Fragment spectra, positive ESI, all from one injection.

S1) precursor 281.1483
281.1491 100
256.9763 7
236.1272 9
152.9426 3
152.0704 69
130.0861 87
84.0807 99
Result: Best ion formula, uncertain: C14H21N2O4+. Likely class: Carboxylic acids and derivatives. (p = 0.62). Retention 4.4 min.
Assigned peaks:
84.0807 C5H10N+ loss of C9H11NO4
130.0861 C6H12NO2+ loss of C8H9NO2
152.0704 C8H10NO2+ loss of C6H11NO2
236.1272 C13H18NO3+ loss of CH3NO
281.1491 C14H21N2O4+ precursor

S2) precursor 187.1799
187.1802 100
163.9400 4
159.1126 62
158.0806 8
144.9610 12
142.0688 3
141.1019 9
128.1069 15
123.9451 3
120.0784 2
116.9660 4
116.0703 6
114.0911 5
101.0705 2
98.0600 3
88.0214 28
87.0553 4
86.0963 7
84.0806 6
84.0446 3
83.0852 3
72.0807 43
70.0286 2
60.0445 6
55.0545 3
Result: Composition C10H23N2O+; not identified further. Retention 3.9 min.

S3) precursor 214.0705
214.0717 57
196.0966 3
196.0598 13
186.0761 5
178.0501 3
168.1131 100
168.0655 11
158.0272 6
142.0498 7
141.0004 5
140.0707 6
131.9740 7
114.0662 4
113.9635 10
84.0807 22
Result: Best ion formula, uncertain: C9H12NO5+. Retention 4.1 min.

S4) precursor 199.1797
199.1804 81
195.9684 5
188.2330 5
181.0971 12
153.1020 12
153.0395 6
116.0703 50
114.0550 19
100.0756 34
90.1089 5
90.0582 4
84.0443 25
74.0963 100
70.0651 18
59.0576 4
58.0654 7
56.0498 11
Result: Ion C11H23N2O+, likely [M+H]+ of C11H22N2O; structure open. Likely class: Organic carbonic acids and derivatives. A better scan would help confirm this. (p = 0.91). Retention 3.8 min.
Ranked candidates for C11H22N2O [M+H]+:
0.31 3-cyclohexyl-1,1-diethylurea, CCN(CC)C(=O)NC1CCCCC1
0.04 3-(cyclopentylmethyl)-1,1-diethylurea, CCN(CC)C(=O)NCC1CCCC1
0.65 other
Assigned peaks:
56.0498 C3H6N+ loss of C8H17NO
58.0654 C3H8N+ loss of C8H15NO
70.0651 C4H8N+ loss of C7H15NO
74.0963 C4H12N+ loss of C7H11NO
84.0443 C4H6NO+ loss of C7H17N
100.0756 C5H10NO+ loss of C6H13N
199.1804 C11H23N2O+ precursor

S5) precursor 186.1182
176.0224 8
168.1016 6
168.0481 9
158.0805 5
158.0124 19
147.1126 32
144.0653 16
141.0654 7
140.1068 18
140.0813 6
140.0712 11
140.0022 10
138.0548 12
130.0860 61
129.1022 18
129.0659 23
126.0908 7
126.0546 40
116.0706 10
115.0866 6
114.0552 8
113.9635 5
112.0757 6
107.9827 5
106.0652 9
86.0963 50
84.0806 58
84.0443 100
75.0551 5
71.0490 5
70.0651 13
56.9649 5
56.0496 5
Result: Formula: undetermined. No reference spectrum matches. Retention 3.8 min.

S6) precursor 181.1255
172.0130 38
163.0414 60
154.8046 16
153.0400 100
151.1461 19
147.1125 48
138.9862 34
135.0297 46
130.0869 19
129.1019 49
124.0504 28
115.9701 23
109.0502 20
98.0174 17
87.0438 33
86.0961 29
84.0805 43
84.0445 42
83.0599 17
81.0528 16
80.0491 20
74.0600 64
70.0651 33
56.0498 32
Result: Formula: undetermined. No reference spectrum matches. Retention 3.9 min.

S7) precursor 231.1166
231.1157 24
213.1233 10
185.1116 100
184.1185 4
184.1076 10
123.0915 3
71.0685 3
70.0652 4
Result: Composition C9H16N3O4+; not identified further. What was isolated is the M+1 isotope of that ion. Retention 4.2 min.

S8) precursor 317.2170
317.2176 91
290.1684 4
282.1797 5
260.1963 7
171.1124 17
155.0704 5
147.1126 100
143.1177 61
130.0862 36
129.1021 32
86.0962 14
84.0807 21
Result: Tentatively alanylvalyllysine, CC(N)C(=O)NC(C(=O)NC(CCCCN)C(=O)O)C(C)C or a related isomer (C14H28N4O4, [M+H]+). Likely class: Polypeptides. (p = 0.50). Retention 3.9 min.
Ranked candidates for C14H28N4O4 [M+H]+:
0.14 alanylvalyllysine, CC(N)C(=O)NC(C(=O)NC(CCCCN)C(=O)O)C(C)C
0.86 other
Assigned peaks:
84.0807 C5H10N+
86.0962 C5H12N+
129.1021 C6H13N2O+ loss of C8H16N2O3
130.0862 C6H12NO2+ loss of C8H17N3O2
143.1177 C7H15N2O+ loss of C7H14N2O3
147.1126 C6H15N2O2+ loss of C8H14N2O2
155.0704 C8H11O3+ loss of C6H18N4O
171.1124 C8H15N2O2+ loss of C6H14N2O2
260.1963 C12H26N3O3+ loss of C2H3NO
317.2176 C14H29N4O4+ precursor

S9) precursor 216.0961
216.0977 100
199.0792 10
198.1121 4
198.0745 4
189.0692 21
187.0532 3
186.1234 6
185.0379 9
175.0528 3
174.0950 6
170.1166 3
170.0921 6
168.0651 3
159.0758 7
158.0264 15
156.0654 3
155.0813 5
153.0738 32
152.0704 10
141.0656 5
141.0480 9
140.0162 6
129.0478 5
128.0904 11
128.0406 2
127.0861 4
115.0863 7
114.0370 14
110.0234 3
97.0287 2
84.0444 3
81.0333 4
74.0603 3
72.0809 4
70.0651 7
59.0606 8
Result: Fragments with one fitting formula: 170.0921 C7H12N3O2+, 168.0651 C8H10NO3+, 159.0758 C6H11N2O3+, 156.0654 C7H10NO3+, 155.0813 C7H11N2O2+, 141.0656 C6H9N2O2+, 127.0861 C6H11N2O+, 115.0863 C5H11N2O+, 110.0234 C5H4NO2+, 84.0444 C4H6NO+, 81.0333 C5H5O+, 74.0603 C3H8NO+, 72.0809 C4H10N+, 70.0651 C4H8N+, 59.0606 C2H7N2+. Possible markers: 70.0651 (proline immonium). Formula: undetermined. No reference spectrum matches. Retention 4.2 min.

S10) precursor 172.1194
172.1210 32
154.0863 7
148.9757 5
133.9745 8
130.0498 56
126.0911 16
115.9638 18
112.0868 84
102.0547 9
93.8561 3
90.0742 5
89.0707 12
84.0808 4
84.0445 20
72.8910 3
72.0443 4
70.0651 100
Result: Composition C6H14N5O+; not identified further. A better scan would help confirm this. (p = 0.96). Retention 4.0 min.
Assigned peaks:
70.0651 C4H8N+ loss of C2H6N4O
84.0445 C4H6NO+ loss of C2H8N4
89.0707 C3H9N2O+ loss of C3H5N3
112.0868 C5H10N3+ loss of CH4N2O
172.1210 C6H14N5O+ precursor

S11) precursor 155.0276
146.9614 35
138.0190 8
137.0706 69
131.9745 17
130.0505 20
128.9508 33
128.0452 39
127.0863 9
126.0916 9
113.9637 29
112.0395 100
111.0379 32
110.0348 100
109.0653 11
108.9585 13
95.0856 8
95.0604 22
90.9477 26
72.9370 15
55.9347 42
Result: Fragments with one fitting formula: 95.0604 C5H7N2+. Formula: undetermined. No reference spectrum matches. Retention 3.9 min.

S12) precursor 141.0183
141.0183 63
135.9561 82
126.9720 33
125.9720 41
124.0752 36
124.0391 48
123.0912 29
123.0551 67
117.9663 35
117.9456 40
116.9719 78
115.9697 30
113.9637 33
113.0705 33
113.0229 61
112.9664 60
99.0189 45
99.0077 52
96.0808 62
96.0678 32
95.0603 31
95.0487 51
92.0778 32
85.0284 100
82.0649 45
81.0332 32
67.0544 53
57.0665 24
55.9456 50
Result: Composition C6H5O4+; not identified further. A better scan would help confirm this. Retention 4.2 min.

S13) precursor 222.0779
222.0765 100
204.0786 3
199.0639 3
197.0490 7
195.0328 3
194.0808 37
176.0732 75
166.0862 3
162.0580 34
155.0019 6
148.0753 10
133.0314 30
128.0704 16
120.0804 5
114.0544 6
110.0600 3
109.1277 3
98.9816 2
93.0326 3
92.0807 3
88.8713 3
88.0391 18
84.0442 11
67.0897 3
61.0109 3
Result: Mass differences fit CH2O2 to 176.0732, C2H4O2 to 162.0580. Fragments with one fitting formula: 128.0704 C6H10NO2+, 120.0804 C8H10N+, 114.0544 C5H8NO2+, 88.0391 C3H6NO2+, 84.0442 C4H6NO+. Formula: undetermined. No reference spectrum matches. Retention 4.3 min.

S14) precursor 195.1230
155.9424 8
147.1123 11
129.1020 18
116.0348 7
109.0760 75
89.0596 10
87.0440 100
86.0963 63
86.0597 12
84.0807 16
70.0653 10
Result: Fragments with one fitting formula: 129.1020 C6H13N2O+, 109.0760 C6H9N2+, 89.0596 C4H9O2+, 86.0963 C5H12N+, 86.0597 C4H8NO+, 84.0807 C5H10N+, 70.0653 C4H8N+. Possible markers: 86.0963 (leucine or isoleucine immonium), 84.0807 (lysine or pipecolate immonium). Formula: undetermined. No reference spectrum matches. Retention 4.2 min.

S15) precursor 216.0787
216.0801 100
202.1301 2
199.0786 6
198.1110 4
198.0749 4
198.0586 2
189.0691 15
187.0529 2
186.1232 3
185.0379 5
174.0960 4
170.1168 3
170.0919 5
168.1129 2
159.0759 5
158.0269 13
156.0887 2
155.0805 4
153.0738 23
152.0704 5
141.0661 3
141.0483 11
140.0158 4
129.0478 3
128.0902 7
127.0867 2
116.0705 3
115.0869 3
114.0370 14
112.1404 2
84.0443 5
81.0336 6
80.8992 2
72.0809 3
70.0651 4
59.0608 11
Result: Mass differences fit HCN to 189.0691. Fragments with one fitting formula: 170.0919 C7H12N3O2+, 168.1129 C8H14N3O+, 152.0704 C8H10NO2+, 141.0661 C6H9N2O2+, 127.0867 C6H11N2O+, 116.0705 C5H10NO2+, 115.0869 C5H11N2O+, 84.0443 C4H6NO+, 81.0336 C5H5O+, 72.0809 C4H10N+, 70.0651 C4H8N+, 59.0608 C2H7N2+. Possible markers: 84.0443 (glutamate or glutamine fragment), 70.0651 (proline immonium). Formula: undetermined. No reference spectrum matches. Retention 4.2 min.

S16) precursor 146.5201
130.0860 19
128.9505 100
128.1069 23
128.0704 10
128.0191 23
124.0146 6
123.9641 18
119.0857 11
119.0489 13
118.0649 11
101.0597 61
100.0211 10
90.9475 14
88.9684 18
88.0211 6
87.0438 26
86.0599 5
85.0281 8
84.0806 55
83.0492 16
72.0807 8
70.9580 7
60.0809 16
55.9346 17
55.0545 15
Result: Formula: undetermined. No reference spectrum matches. Retention 4.3 min.

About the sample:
Species: Homo sapiens
Extract: wet
Treatment: omnivore diet
Material: stool
Method: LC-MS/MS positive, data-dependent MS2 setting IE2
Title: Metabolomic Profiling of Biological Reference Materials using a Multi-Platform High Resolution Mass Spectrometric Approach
Keywords: Metabolomics, Biofluid
